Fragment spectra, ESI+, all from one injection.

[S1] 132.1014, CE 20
69.070(177) (C5H9+ (CH5NO2 lost)) | 86.097(1000) (C5H12N+ (CH2O2 lost)) | 87.100(91)
-> [M+H]+ of C6H13NO2; probably Isoleucine, CCC(C)C(N)C(=O)O or a near isomer. Retention time: 563 s.
Possible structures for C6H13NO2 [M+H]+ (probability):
  Isoleucine, CCC(C)C(N)C(=O)O: 0.73
  other: 0.27

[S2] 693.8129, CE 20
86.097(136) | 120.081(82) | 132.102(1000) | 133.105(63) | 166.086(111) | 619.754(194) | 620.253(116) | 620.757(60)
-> Reads as multiply charged ion. This ion alone may not settle the call. Retention time: 561 s.

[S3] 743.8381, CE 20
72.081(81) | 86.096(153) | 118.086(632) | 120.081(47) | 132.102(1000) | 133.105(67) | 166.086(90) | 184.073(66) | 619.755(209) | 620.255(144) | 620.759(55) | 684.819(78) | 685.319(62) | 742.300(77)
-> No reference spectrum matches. No confident formula. Fragments with one fitting formula: 118.086 C5H12NO2+, 86.096 C5H12N+, 72.081 C4H10N+. Retention time: 567 s.

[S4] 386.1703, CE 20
146.059(78) (C9H8NO+) | 159.091(36) | 182.081(50) (C9H12NO3+) | 188.070(1000) (C11H10NO2+) | 189.073(118) | 205.097(845) (C11H13N2O2+) | 206.100(97)
-> [M+NH4]+ of C20H20N2O5, probably O=C(O)C(Cc1ccc(O)cc1)NC(Cc1c[nH]c2ccccc12)C(=O)O. Retention time: 572 s.
Possible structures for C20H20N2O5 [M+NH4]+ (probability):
  O=C(O)C(Cc1ccc(O)cc1)NC(Cc1c[nH]c2ccccc12)C(=O)O: 0.76
  other: 0.24

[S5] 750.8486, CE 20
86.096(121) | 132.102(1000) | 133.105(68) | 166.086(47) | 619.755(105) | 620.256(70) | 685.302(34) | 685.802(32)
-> Reads as multiply charged ion. This ion alone may not settle the call. Retention time: 564 s.

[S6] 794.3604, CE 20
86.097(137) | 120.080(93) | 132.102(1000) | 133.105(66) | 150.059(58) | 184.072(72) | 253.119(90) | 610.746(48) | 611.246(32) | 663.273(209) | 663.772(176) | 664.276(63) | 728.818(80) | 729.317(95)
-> Reads as multiply charged ion. This ion alone may not settle the call. Retention time: 565 s.

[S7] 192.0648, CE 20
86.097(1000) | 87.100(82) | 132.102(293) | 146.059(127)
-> Ion formula C10H10NO3+; adduct and structure open. This ion alone may not settle the call. Much of the strong signal is not assigned to this ion. Retention time: 565 s.

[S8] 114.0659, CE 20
70.065(36) | 72.044(47) (C3H6NO+ (CH2N2 lost)) | 72.081(20) | 74.097(7) | 86.071(125) (C3H8N3+ (CO lost)) | 87.075(14) | 114.066(1000) (precursor)
-> [M+H]+ of C4H7N3O; best candidate, uncertain: Creatinine, CN1CC(=O)NC1=N. Retention time: 573 s.
Possible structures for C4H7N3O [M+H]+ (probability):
  Creatinine, CN1CC(=O)NC1=N: 0.57
  other: 0.43

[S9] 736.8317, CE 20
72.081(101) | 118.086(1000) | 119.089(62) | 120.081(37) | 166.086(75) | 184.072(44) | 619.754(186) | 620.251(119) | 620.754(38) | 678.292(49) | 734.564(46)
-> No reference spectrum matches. No confident formula. Fragments with one fitting formula: 118.086 C5H12NO2+, 72.081 C4H10N+. Retention time: 568 s.

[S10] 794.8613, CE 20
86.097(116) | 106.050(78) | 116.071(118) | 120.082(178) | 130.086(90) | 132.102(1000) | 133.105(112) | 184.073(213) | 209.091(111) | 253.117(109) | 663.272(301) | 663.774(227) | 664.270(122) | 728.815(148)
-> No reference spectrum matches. No confident formula. Fragments with one fitting formula: 116.071 C5H10NO2+, 86.097 C5H12N+. The spectrum may be mixed. Retention time: 560 s.

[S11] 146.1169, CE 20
64.927(35) | 65.039(43) (C5H5+ (C2H11NO2 lost)) | 69.034(60) (C4H5O+ (C3H11NO lost)) | 81.034(37) | 85.029(153) | 87.044(1000) (C4H7O2+ (C3H9N lost)) | 91.055(278) | 97.029(45) | 118.065(202) | 119.049(165) | 121.966(93) | 131.961(41) | 144.081(87) | 146.117(799) (precursor)
-> [M]+ of C7H16NO2; best candidate, uncertain: Acetylcholine, CC(=O)OCC[N+](C)(C)C. Retention time: 574 s.
Possible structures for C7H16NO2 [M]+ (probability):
  Acetylcholine, CC(=O)OCC[N+](C)(C)C: 0.67
  Deoxycarnitine, C[N+](C)(C)CCCC(=O)O: 0.08
  2-formyloxypropyl(trimethyl)azanium, CC(C[N+](C)(C)C)OC=O: 0.05
  3-formyloxypropyl(trimethyl)azanium, C[N+](C)(C)CCCOC=O: 0.03
  other: 0.17

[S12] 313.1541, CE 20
85.028(109) (C4H5O2+) | 86.097(42) (C5H12N+) | 120.081(1000) (C8H10N+) | 121.084(75) | 132.102(60) (C6H14NO2+) | 166.086(46) (C9H12NO2+) | 313.156(48) (precursor)
-> [M+H]+ of C18H20N2O3; probably Phe-Phe, NC(Cc1ccccc1)C(=O)NC(Cc1ccccc1)C(=O)O or a near isomer. Retention time: 573 s.
Possible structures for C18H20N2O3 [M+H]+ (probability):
  Phe-Phe, NC(Cc1ccccc1)C(=O)NC(Cc1ccccc1)C(=O)O: 0.89
  other: 0.11

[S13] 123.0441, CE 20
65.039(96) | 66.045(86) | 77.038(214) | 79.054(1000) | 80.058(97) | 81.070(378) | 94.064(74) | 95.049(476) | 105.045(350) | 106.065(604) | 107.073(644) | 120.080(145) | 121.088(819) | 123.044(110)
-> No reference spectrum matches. No confident formula. Losses from the precursor: CO to 95.049, CO2 to 79.054, CH2O2 to 77.038. Retention time: 574 s.

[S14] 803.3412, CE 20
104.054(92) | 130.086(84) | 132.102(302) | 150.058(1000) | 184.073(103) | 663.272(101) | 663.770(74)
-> Reads as multiply charged ion. This ion alone may not settle the call. Retention time: 559 s.

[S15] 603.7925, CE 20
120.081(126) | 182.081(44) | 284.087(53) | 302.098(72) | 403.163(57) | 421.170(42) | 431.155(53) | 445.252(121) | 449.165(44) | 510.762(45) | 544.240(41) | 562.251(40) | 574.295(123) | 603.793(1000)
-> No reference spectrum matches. No confident formula. Retention time: 573 s.

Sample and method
Source: Homo sapiens
Mass spectrometer: Bruker Impact II QqTOF
Study design: Serum metabolomics of adults with NAFLD-related cirrhosis, grouped as compensated or decompensated at baseline. The study asks whether serum metabolic signatures support gut microbial signatures of hepatic decompensation.
Material: serum
Clinical group: compensated NAFLD-related cirrhosis
Method: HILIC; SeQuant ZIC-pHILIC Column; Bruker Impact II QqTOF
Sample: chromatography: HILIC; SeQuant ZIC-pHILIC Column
Title: Cirrhosis-related metabolomics study
